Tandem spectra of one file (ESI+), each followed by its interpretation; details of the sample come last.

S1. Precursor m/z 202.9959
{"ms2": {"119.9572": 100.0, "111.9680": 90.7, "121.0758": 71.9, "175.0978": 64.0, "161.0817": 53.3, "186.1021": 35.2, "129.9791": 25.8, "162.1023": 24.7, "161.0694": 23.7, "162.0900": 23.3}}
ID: Not annotated. It comes off at 9.7 min.

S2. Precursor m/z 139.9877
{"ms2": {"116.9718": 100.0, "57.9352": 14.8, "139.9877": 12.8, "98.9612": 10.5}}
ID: Reads as inorganic or metal-containing ion. It comes off at 9.7 min.

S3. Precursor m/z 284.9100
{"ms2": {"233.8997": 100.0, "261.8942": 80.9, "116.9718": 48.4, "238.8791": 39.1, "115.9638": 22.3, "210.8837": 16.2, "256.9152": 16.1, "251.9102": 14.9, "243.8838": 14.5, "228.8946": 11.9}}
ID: Reads as inorganic or metal-containing ion. It comes off at 9.7 min.

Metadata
Source given for the study: food fermentation metagenome
MS platform: Q Exactive
Preparation in this study: Cultures extracted with solvent; analysed by C18 reversed-phase UHPLC on a Thermo Q Exactive in positive mode.
Run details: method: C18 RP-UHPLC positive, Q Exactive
Data set: cheese cultures - Jan 2018
Repository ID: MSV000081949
